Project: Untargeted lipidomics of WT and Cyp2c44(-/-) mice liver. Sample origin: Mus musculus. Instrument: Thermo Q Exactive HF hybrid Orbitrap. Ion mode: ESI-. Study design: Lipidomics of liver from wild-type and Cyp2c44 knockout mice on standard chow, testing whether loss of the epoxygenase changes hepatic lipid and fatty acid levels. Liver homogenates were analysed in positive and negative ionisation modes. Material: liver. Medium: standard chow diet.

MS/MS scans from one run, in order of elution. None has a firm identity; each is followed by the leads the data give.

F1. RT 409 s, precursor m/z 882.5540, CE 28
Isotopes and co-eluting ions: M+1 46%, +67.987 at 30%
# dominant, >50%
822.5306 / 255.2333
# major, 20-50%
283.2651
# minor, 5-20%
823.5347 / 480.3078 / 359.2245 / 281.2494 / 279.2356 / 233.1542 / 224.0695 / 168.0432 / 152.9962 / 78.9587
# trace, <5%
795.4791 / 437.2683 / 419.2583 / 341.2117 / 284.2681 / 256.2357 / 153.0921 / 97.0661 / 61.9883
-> A weak lead: PC 38:6;O2, C46H80NO10P, [M+HCOO]-. Estimated probability 0.69.
Peak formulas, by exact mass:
78.9587: O3P-
152.9962: C3H6O5P-
168.0432: C4H11NO4P-
224.0695: C7H15NO5P-
233.1542: C15H21O2-
255.2333: C16H31O2-
281.2494: C18H33O2-
283.2651: C18H35O2-
359.2245: C22H31O4-
822.5306: C45H77NO10P- (loss of C2H4O2)

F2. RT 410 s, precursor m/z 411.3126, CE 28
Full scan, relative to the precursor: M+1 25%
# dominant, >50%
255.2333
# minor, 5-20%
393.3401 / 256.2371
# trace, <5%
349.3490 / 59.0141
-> Ranked ion formulas (unconfirmed): C24H43O5- 0.82. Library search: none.

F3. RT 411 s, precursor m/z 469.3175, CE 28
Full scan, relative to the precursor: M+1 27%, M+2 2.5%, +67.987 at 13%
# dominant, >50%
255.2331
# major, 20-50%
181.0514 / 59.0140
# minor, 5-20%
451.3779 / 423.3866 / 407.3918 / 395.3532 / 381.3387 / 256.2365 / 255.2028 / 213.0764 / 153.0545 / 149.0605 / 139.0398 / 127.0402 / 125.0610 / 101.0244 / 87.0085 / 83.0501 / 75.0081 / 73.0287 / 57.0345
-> The ion is C26H45O7-. A better scan would help confirm this. Estimated probability 0.97.
Peak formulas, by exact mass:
57.0345: C3H5O-
59.0140: C2H3O2-
73.0287: C3H5O2-
75.0081: C2H3O3-
83.0501: C5H7O-
87.0085: C3H3O3-
101.0244: C4H5O3-
125.0610: C7H9O2-
127.0402: C6H7O3-
139.0398: C7H7O3-
149.0605: C9H9O2-
181.0514: C9H9O4-
213.0764: C10H13O5-
255.2331: C16H31O2-
381.3387: C24H45O3- (loss of C2O4)

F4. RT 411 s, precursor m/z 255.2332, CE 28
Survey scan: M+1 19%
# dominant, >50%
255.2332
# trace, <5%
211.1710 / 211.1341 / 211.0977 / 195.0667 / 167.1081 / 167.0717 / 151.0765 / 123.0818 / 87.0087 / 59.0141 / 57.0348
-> Likely formula C16H32O2 ([M-H]-, ion C16H31O2-).

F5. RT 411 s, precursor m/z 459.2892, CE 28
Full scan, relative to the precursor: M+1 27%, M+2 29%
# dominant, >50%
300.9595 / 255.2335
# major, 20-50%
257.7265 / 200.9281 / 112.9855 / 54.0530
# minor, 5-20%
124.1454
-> Best ion formula, uncertain: C25H44ClO5-. This ion alone may not settle the call. Much of the strong signal is not assigned to this ion.

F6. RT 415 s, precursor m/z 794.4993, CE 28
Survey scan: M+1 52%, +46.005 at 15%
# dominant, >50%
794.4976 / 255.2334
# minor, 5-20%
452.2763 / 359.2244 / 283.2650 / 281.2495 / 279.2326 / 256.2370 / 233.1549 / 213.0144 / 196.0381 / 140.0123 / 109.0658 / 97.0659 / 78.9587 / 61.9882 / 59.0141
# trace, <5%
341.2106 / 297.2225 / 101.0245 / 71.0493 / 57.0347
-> Likely formula C43H74NO10P ([M-H]-, ion C43H73NO10P-). Likely class: Glycerophospholipids. Estimated probability 0.96.
Peak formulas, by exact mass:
57.0347: C3H5O-
59.0141: C2H3O2-
78.9587: O3P-
97.0659: C6H9O-
101.0245: C4H5O3-
109.0658: C7H9O-
140.0123: C2H7NO4P-
196.0381: C5H11NO5P-
233.1549: C15H21O2-
255.2334: C16H31O2-
279.2326: C18H31O2-
281.2495: C18H33O2-
283.2650: C18H35O2-
297.2225: C21H29O-
341.2106: C15H34O6P-
359.2244: C22H31O4-
794.4976: C43H73NO10P- precursor

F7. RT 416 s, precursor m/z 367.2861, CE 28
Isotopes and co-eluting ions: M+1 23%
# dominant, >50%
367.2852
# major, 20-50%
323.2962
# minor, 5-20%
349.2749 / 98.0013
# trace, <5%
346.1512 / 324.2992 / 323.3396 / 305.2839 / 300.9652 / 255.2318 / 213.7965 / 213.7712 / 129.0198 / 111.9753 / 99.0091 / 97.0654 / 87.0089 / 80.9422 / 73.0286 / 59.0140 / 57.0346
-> A weak lead: FA 22:2;O2, C22H40O4, [M-H]-. Estimated probability 0.52.
Peak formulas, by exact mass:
59.0140: C2H3O2-
73.0286: C3H5O2-
98.0013: C4H2O3-•
129.0198: C5H5O4-
323.2962: C21H39O2- (loss of CO2)
349.2749: C22H37O3- (loss of H2O)
367.2852: C22H39O4- precursor

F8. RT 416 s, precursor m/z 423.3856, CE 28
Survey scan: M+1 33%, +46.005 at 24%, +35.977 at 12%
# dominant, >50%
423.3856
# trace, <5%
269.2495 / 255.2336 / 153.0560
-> Best ion formula, uncertain: C27H51O3-. Estimated probability 0.62.
Peak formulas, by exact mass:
255.2336: C16H31O2- (loss of C11H20O)
269.2495: C17H33O2- (loss of C10H18O)
423.3856: C27H51O3- precursor

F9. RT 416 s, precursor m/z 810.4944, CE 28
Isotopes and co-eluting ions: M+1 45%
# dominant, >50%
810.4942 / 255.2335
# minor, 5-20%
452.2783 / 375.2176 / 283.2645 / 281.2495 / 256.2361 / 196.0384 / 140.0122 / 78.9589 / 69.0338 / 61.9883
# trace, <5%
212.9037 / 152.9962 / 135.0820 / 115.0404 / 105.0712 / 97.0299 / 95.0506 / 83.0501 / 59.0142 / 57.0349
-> A weak lead: PE 38:6;O3, C43H74NO11P, [M-H]-. Estimated probability 0.53.
Peak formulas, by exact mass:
59.0142: C2H3O2-
69.0338: C4H5O-
78.9589: O3P-
83.0501: C5H7O-
97.0299: C5H5O2-
135.0820: C9H11O-
140.0122: C2H7NO4P-
196.0384: C5H11NO5P-
255.2335: C16H31O2-
281.2495: C18H33O2-
283.2645: C18H35O2-
375.2176: C22H31O5-
452.2783: C21H43NO7P-
810.4942: C43H73NO11P- precursor

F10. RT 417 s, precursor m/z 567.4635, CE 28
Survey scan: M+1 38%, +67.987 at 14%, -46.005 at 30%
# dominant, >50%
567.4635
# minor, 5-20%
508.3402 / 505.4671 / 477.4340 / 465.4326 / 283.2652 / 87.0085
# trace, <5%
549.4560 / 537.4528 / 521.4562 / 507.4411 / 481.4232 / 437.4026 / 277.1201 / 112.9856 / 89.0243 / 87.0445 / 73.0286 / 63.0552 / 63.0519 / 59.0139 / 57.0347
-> Best ion formula, uncertain: C34H63O6-. A better scan would help confirm this. Estimated probability 0.72.
Peak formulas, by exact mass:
57.0347: C3H5O-
59.0139: C2H3O2-
73.0286: C3H5O2-
87.0085: C3H3O3-
87.0445: C4H7O2-
89.0243: C3H5O3-
283.2652: C18H35O2-
465.4326: C30H57O3- (loss of C4H6O3)
477.4340: C31H57O3- (loss of C3H6O3)
507.4411: C32H59O4- (loss of C2H4O2)
521.4562: C33H61O4- (loss of CH2O2)
537.4528: C33H61O5- (loss of CH2O)
567.4635: C34H63O6- precursor

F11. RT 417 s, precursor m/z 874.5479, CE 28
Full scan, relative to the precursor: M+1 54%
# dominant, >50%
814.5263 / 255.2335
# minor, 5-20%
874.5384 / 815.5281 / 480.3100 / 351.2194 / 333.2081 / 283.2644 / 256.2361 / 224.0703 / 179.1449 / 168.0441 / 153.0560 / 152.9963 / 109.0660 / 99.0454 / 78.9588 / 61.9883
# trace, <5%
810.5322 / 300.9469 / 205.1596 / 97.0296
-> Best ion formula, uncertain: C45H81NO13P-. Estimated probability 0.63.
Peak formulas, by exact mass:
78.9588: O3P-
97.0296: C5H5O2-
99.0454: C5H7O2-
109.0660: C7H9O-
152.9963: C3H6O5P-
153.0560: C8H9O3-
168.0441: C4H11NO4P-
179.1449: C12H19O-
205.1596: C14H21O-
224.0703: C7H15NO5P-
255.2335: C16H31O2-
283.2644: C18H35O2-
333.2081: C20H29O4-
351.2194: C20H31O5-
480.3100: C23H47NO7P-
814.5263: C43H77NO11P- (loss of C2H4O2)
874.5384: C45H81NO13P- precursor

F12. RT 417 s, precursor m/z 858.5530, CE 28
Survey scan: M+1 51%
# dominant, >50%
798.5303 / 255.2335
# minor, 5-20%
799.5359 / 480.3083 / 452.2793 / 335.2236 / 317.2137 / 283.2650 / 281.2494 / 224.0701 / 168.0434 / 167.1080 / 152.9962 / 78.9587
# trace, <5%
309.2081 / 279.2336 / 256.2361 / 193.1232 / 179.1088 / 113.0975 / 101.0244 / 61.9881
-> Losses from the precursor: C2H4O2 to 798.5303. No confident formula. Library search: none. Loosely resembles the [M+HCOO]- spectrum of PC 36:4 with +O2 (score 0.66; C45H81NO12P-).

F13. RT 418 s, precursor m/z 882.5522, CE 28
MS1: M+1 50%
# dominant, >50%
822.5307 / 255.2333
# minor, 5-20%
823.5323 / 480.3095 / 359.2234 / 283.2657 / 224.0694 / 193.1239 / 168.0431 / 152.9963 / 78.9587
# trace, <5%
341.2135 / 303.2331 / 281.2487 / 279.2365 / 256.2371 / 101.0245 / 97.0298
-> A weak lead: PC 38:6;O2, C46H80NO10P, [M+HCOO]-. Estimated probability 0.70.
Peak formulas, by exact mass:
78.9587: O3P-
152.9963: C3H6O5P-
168.0431: C4H11NO4P-
193.1239: C12H17O2-
224.0694: C7H15NO5P-
255.2333: C16H31O2-
283.2657: C18H35O2-
341.2135: C22H29O3-
359.2234: C22H31O4-
480.3095: C23H47NO7P-
822.5307: C45H77NO10P- (loss of C2H4O2)

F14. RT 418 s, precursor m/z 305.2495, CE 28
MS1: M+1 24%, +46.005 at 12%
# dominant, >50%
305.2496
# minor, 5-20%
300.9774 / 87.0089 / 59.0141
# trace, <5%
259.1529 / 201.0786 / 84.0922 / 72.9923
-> The ion is C20H33O2-. A better scan would help confirm this.

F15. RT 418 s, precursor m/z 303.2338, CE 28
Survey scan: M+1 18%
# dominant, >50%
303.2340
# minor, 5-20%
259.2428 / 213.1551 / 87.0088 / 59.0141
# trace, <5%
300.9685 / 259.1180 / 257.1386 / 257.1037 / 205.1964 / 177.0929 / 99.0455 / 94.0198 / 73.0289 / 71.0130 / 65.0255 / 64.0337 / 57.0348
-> Best ion formula, uncertain: C20H31O2-. A better scan would help confirm this. Estimated probability 0.87.
Peak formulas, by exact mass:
57.0348: C3H5O-
59.0141: C2H3O2-
71.0130: C3H3O2-
73.0289: C3H5O2-
99.0455: C5H7O2-
177.0929: C11H13O2- (loss of C9H18)
205.1964: C15H25- (loss of C5H6O2)
259.2428: C19H31- (loss of CO2)
303.2340: C20H31O2- precursor

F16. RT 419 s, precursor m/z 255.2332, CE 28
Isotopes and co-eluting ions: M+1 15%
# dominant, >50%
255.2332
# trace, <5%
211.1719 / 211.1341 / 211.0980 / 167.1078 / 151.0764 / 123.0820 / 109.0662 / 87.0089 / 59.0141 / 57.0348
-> Likely formula C16H32O2 ([M-H]-, ion C16H31O2-).

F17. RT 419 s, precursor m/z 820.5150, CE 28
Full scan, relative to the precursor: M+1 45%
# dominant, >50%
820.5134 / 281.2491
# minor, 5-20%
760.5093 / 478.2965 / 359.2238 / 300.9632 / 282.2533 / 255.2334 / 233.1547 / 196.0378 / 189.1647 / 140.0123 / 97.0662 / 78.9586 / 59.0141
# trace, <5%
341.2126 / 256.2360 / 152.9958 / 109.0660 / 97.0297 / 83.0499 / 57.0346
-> Probably PE 40:7;O2, C45H76NO10P, as [M-H]-. Estimated probability 0.77.
Peak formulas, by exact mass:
57.0346: C3H5O-
59.0141: C2H3O2-
78.9586: O3P-
97.0662: C6H9O-
109.0660: C7H9O-
140.0123: C2H7NO4P-
189.1647: C14H21-
196.0378: C5H11NO5P-
233.1547: C15H21O2-
255.2334: C16H31O2-
281.2491: C18H33O2-
359.2238: C22H31O4-
820.5134: C45H75NO10P- precursor

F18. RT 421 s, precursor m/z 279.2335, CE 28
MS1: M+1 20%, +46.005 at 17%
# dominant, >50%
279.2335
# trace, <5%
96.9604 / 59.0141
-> Best ion formula, uncertain: C18H31O2-. Possibly formed in the source.

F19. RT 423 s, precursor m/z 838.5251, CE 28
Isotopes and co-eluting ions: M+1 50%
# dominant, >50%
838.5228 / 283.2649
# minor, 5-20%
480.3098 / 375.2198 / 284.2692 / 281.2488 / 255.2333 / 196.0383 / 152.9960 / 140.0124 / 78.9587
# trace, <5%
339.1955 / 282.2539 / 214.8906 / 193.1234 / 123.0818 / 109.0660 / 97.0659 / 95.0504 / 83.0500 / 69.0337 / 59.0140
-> Best ion formula, uncertain: C45H77NO11P-. A better scan would help confirm this. Estimated probability 0.73.
Peak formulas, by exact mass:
59.0140: C2H3O2-
78.9587: O3P-
83.0500: C5H7O-
95.0504: C6H7O-
97.0659: C6H9O-
109.0660: C7H9O-
123.0818: C8H11O-
140.0124: C2H7NO4P-
152.9960: C3H6O5P-
193.1234: C12H17O2-
196.0383: C5H11NO5P-
255.2333: C16H31O2-
281.2488: C18H33O2-
283.2649: C18H35O2-
339.1955: C15H32O6P-
375.2198: C22H31O5-
480.3098: C23H47NO7P-
838.5228: C45H77NO11P- precursor

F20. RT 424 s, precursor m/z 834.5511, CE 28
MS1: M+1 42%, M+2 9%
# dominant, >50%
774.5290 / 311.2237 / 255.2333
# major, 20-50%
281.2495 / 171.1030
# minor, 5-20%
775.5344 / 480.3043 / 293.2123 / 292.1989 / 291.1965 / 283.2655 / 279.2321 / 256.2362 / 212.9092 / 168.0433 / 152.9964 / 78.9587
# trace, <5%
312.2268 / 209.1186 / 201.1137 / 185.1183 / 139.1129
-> Probably PC 34:2;O2, C42H80NO10P, as [M+HCOO]-. Estimated probability 0.88.
Peak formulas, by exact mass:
78.9587: O3P-
139.1129: C9H15O-
152.9964: C3H6O5P-
168.0433: C4H11NO4P-
171.1030: C9H15O3-
185.1183: C10H17O3-
201.1137: C10H17O4-
209.1186: C12H17O3-
255.2333: C16H31O2-
281.2495: C18H33O2-
283.2655: C18H35O2-
291.1965: C18H27O3-
293.2123: C18H29O3-
311.2237: C18H31O4-
774.5290: C41H77NO10P- (loss of C2H4O2)

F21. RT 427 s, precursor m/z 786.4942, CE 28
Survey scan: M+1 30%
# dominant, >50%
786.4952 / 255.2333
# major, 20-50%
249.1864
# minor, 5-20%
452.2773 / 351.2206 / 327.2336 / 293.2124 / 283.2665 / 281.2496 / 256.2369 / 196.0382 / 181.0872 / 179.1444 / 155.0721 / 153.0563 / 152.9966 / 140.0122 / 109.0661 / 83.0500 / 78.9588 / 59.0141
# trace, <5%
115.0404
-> Best ion formula, uncertain: C41H73NO11P-. Estimated probability 0.59.
Peak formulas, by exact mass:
59.0141: C2H3O2-
78.9588: O3P-
83.0500: C5H7O-
109.0661: C7H9O-
115.0404: C5H7O3-
140.0122: C2H7NO4P-
152.9966: C3H6O5P-
153.0563: C8H9O3-
155.0721: C8H11O3-
179.1444: C12H19O-
181.0872: C10H13O3-
196.0382: C5H11NO5P-
249.1864: C16H25O2-
255.2333: C16H31O2-
281.2496: C18H33O2-
293.2124: C18H29O3-
327.2336: C22H31O2-
452.2773: C21H43NO7P-
786.4952: C41H73NO11P- precursor
Candidates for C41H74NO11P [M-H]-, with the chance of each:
CCCCCCCCCCCCCCCC(=O)OCC(COP(=O)(O)OCCN)OC(=O)CCCC=CCC1C2CC(OO2)C1C=CC(O)CCCCC, p=0.05
CCCCCCCCCCCCCCCC(=O)OCC(COP(=O)(O)OCCN)OC(=O)CCCC=CCC1C(=O)CC(O)C1C=CC(O)CCCCC, p=0.03
something else, p=0.92

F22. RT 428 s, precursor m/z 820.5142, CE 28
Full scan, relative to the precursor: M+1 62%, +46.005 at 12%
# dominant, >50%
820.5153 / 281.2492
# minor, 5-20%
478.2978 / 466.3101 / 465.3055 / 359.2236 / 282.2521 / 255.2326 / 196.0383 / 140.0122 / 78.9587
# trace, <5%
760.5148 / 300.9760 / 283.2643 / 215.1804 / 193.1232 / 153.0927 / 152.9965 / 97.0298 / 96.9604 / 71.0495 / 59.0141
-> Probably PE 40:7;O2, C45H76NO10P, as [M-H]-. Estimated probability 0.76.
Peak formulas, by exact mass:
59.0141: C2H3O2-
78.9587: O3P-
140.0122: C2H7NO4P-
153.0927: C9H13O2-
193.1232: C12H17O2-
196.0383: C5H11NO5P-
255.2326: C16H31O2-
281.2492: C18H33O2-
283.2643: C18H35O2-
300.9760: C10H6O9P-
359.2236: C22H31O4-
478.2978: C30H40NO4-
820.5153: C45H75NO10P- precursor
